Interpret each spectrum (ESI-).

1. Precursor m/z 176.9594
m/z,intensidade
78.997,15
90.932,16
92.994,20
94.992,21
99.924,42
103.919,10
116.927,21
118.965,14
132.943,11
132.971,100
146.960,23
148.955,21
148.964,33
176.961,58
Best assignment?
Reads as inorganic or metal-containing ion. Estimated probability 0.65. The spectrum may be mixed. Retention 1.2 min. CE 40.

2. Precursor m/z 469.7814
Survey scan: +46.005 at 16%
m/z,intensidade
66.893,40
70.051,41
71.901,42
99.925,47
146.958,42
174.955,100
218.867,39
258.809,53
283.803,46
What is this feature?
Reads as inorganic or metal-containing ion. Estimated probability 0.65. Retention 1.2 min. CE 40.

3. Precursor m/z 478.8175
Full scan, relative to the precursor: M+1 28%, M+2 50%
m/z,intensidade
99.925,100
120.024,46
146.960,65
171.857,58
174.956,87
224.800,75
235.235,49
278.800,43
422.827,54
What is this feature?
Reads as inorganic or metal-containing ion. Estimated probability 0.65. Retention 1.2 min. CE 40.

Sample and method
Species: Edwardsiella tarda
Instrument: Agilent 6470A
Run details: time: 5 h; strain: ATCC 15947; material: Bacterial cells; treatment: exogenous L-arginine; medium: M9 minimal medium; chromatography: Normal phase; Agilent ZORBAX Eclipse Plus C18 (100 x 2.1 mm, 3.5 µm)
Dataset: Impact of Exogenous Arginine Addition on the Bacterial Metabolome
